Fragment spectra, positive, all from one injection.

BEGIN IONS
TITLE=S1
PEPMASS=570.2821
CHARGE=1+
184.0734 100 C5H15NO4P+
86.0969 51 C5H12N+
104.1074 27 C5H14NO+
88.0398 26 C3H6NO2+
385.2736 26
98.9845 25 H4O4P+
125.0000 25 C2H6O4P+
67.0549 24 C5H7+
91.0546 22 C7H7+
81.0705 19 C6H9+
84.0813 18 C5H10N+
79.0549 17 C6H7+
95.0860 15 C7H11+
70.0658 15 C4H8N+
93.0703 13 C7H9+
106.0501 12 C3H8NO3+
105.0701 11 C8H9+
60.0815 11 C3H10N+
131.0857 10 C10H11+
55.0549 9 C4H7+
386.2749 8
119.0855 8 C9H11+
57.0706 7 C4H9+
69.0706 7 C5H9+
60.0451 7 C2H6NO+
117.0700 7 C9H9+
71.0862 7 C5H11+
109.1014 6 C8H13+
72.0815 6 C4H10N+
71.0735 6
133.1012 6 C10H13+
86.0605 5 C4H8NO+
185.0768 5
107.0857 5 C8H11+
155.0103 5 C3H8O5P+
129.1024 5
END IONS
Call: Tentatively the lipid LPS 22:6 (C28H44NO9P, [M+H]+). This scan alone may not settle the call. Estimated probability 0.58. tR 5.8 min.

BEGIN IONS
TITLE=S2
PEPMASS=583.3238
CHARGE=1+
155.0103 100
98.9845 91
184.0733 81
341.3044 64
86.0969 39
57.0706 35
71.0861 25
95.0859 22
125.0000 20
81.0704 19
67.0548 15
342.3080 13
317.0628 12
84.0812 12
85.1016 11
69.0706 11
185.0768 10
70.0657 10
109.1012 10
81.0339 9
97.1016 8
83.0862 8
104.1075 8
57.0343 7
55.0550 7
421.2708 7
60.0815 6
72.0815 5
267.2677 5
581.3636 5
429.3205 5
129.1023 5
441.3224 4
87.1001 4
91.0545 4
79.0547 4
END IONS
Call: Small ions: 109.1012 C8H13+, 104.1075 C5H14NO+, 97.1016 C7H13+, 95.0859 C7H11+, 86.0969 C5H12N+, 85.1016 C6H13+, 84.0812 C5H10N+, 83.0862 C6H11+, 81.0704 C6H9+, 81.0339 C5H5O+, 71.0861 C5H11+, 70.0657 C4H8N+, 69.0706 C5H9+, 67.0548 C5H7+, 60.0815 C3H10N+, 57.0706 C4H9+, 57.0343 C3H5O+, 55.0550 C4H7+. tR 5.8 min.

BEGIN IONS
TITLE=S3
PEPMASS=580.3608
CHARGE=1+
184.0733 100 C5H15NO4P+
86.0969 37 C5H12N+
124.9999 22 C2H6O4P+
580.3605 9 C28H55NO9P+ precursor
60.0815 6 C3H10N+
81.0703 5 C6H9+
57.0706 5 C4H9+
95.0859 5 C7H11+
104.1073 5 C5H14NO+
67.0549 5 C5H7+
84.0811 5 C5H10N+
185.0769 5
70.0658 5 C4H8N+
98.9847 4 H4O4P+
71.0735 4
71.0861 3
72.0813 3
578.5212 3
55.0550 3
69.0705 2
109.1013 2
END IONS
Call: C28H55NO9P+; most likely C28H54NO9P as [M+H]+. No structure assigned. Likely class: Glycerophospholipids. Estimated probability 0.80. tR 5.8 min.

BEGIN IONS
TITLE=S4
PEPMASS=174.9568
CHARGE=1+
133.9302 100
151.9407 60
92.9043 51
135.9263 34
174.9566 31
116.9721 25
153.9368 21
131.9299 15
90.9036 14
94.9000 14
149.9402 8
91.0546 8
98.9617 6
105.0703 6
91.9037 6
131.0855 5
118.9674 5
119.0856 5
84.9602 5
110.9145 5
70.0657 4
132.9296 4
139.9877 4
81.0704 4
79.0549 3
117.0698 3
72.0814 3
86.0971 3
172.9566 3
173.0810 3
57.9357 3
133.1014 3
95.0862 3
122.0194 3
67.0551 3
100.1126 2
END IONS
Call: Likely inorganic or metal-containing ion. Estimated probability 0.65. tR 5.8 min.

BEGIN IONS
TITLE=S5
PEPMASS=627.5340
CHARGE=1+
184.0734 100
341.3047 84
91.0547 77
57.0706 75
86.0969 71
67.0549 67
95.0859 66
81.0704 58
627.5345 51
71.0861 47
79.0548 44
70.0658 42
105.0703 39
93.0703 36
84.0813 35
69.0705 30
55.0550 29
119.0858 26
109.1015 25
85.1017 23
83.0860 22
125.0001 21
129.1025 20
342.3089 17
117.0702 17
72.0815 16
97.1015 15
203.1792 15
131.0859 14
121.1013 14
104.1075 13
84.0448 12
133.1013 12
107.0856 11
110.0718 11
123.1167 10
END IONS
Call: Small ions: 133.1013 C10H13+, 131.0859 C10H11+, 129.1025 C6H13N2O+, 123.1167 C9H15+, 121.1013 C9H13+, 119.0858 C9H11+, 117.0702 C9H9+, 109.1015 C8H13+, 107.0856 C8H11+, 105.0703 C8H9+, 104.1075 C5H14NO+, 97.1015 C7H13+, 95.0859 C7H11+, 93.0703 C7H9+, 91.0547 C7H7+, 86.0969 C5H12N+, 85.1017 C6H13+, 84.0813 C5H10N+, 84.0448 C4H6NO+, 83.0860 C6H11+, 81.0704 C6H9+, 79.0548 C6H7+, 72.0815 C4H10N+, 71.0861 C5H11+, 70.0658 C4H8N+, 69.0705 C5H9+, 67.0549 C5H7+, 57.0706 C4H9+, 55.0550 C4H7+. Possible markers: 91.0547 (benzyl or tropylium), 84.0813 (lysine or pipecolate immonium), 70.0658 (proline immonium). tR 5.8 min.

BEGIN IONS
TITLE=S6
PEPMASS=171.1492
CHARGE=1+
171.1491 100 C9H19N2O+ precursor
89.0714 90 C3H9N2O+ (loss of C6H10)
72.0450 89 C3H6NO+ (loss of C6H13N)
131.9298 63
128.9508 58
90.9036 55
93.0577 52 C6H7N+•
88.9530 49
149.9404 39
92.0499 33 C6H6N+ (loss of C3H13NO)
83.0860 30 C6H11+ (loss of C3H8N2O)
55.0550 24 C4H7+
89.9067 20
84.0448 19 C4H6NO+ (loss of C5H13N)
130.9329 18
130.9665 15
67.0549 14 C5H7+
130.0501 13
69.0704 12 C5H9+
81.0703 11 C6H9+ (loss of C3H10N2O)
100.1125 11 C6H14N+ (loss of C3H5NO)
146.9612 10
148.9772 10
55.9351 10
109.1015 10 C8H13+ (loss of CH6N2O)
95.0858 9 C7H11+ (loss of C2H8N2O)
150.0141 8
122.0192 7
86.0970 7 C5H12N+ (loss of C4H7NO)
71.0497 7 C4H7O+
93.0700 7 C7H9+ (loss of C2H10N2O)
70.0657 7 C4H8N+
89.9404 7
126.0913 7 C7H12NO+ (loss of C2H7N)
148.9433 7
84.0812 6 C5H10N+ (loss of C4H9NO)
END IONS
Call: Best ion formula, uncertain: C9H19N2O+. Estimated probability 0.50. tR 5.8 min.

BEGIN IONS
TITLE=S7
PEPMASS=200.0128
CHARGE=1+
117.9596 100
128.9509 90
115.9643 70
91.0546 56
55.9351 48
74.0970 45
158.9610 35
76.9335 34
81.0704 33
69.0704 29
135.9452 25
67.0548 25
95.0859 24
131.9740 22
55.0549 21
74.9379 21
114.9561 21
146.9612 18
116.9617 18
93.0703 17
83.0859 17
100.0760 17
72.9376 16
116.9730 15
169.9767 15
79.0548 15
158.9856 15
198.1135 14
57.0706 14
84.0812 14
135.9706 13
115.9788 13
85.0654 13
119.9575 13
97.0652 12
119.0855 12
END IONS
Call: Likely inorganic or metal-containing ion. Estimated probability 0.80. tR 5.8 min.

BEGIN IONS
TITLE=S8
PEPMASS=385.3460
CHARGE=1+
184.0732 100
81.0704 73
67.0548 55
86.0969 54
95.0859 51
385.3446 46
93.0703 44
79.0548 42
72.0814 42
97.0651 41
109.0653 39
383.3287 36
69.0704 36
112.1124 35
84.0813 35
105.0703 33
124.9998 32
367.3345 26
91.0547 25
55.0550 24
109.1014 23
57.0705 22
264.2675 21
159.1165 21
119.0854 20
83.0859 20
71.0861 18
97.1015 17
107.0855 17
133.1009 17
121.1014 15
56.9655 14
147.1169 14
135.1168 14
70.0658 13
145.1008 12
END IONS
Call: Small ions: 147.1169 C11H15+, 145.1008 C11H13+, 135.1168 C10H15+, 133.1009 C10H13+, 121.1014 C9H13+, 119.0854 C9H11+, 112.1124 C7H14N+, 109.1014 C8H13+, 109.0653 C7H9O+, 107.0855 C8H11+, 105.0703 C8H9+, 97.1015 C7H13+, 97.0651 C6H9O+, 95.0859 C7H11+, 93.0703 C7H9+, 91.0547 C7H7+, 86.0969 C5H12N+, 84.0813 C5H10N+, 83.0859 C6H11+, 81.0704 C6H9+, 79.0548 C6H7+, 72.0814 C4H10N+, 71.0861 C5H11+, 70.0658 C4H8N+, 69.0704 C5H9+, 67.0548 C5H7+, 57.0705 C4H9+, 55.0550 C4H7+. Possible markers: 91.0547 (benzyl or tropylium), 84.0813 (lysine or pipecolate immonium). tR 5.8 min.

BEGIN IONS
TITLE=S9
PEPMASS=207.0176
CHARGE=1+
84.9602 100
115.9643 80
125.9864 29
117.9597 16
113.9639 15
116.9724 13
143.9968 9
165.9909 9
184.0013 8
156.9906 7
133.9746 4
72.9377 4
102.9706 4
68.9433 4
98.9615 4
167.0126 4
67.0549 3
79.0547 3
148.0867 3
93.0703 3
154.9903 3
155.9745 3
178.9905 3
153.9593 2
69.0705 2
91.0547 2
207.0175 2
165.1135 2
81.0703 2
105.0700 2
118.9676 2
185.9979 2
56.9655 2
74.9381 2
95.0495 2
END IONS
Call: Likely inorganic or metal-containing ion. Estimated probability 0.80. tR 5.9 min.

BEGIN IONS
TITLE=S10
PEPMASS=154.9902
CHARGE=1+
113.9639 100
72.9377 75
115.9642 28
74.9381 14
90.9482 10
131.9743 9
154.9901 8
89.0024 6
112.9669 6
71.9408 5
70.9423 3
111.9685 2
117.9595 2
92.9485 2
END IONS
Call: Likely inorganic or metal-containing ion. Estimated probability 0.80. tR 5.9 min.

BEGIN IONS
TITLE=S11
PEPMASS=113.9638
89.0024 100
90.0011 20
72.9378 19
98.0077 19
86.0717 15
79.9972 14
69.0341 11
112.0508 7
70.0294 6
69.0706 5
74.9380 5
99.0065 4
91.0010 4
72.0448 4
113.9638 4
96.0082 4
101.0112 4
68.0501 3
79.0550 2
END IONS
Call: Unassigned. tR 5.9 min.

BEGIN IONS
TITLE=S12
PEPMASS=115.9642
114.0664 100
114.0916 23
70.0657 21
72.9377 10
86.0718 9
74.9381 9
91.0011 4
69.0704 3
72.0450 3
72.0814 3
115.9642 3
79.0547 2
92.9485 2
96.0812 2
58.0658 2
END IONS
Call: Unassigned. tR 5.9 min.

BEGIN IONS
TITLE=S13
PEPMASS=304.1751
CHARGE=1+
113.0599 100 C6H9O2+
84.9602 17
69.0341 10 C4H5O+
114.0632 6
88.0397 5
81.0703 4
154.9415 4
238.8726 3
136.9313 3
258.8844 3
67.0549 3
240.8726 2
95.0859 2
91.0546 2
256.8838 2
79.0548 2
END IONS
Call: [M+NH4]+ of C14H22O6; best candidate, uncertain: C=C(C)C(=O)OCCOCCOCCOC(=O)C(=C)C. Estimated probability 0.63. tR 5.9 min.
Candidates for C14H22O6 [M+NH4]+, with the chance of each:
  C=C(C)C(=O)OCCOCCOCCOC(=O)C(=C)C (63%)
  other (37%)

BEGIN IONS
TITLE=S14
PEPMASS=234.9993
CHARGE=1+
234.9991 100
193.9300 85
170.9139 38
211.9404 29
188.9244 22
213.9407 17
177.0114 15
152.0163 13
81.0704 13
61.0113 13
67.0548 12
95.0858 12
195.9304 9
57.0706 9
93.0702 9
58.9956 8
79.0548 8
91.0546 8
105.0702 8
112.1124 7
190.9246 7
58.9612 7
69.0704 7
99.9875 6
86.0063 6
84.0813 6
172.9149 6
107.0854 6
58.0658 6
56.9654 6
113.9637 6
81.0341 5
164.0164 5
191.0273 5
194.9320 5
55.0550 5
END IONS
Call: Best ion formula, uncertain: C10H7N2OS2+. This spectrum alone may not be enough to confirm it. Much of the strong signal is not assigned to this ion. tR 5.9 min.

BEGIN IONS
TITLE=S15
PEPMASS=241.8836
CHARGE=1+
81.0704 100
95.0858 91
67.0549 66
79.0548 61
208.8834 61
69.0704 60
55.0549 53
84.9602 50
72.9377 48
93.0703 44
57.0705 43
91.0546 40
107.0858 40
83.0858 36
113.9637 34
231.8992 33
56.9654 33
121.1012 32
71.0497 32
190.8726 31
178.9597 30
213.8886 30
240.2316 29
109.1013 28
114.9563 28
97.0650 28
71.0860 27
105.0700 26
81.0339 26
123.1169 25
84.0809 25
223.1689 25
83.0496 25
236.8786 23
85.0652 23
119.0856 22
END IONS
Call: Precursor loses CO to 213.8886. tR 5.9 min.

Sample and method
Sample origin: Mus musculus
Mass spectrometer: Q Exactive
Treatment: carnitine
Material: heart slices
Latitude and longitude as deposited: 35.19 N, 97.44 W
Extract: methanol-water (1:1)
Method: C8 column, positive mode, Q Exactive
Study: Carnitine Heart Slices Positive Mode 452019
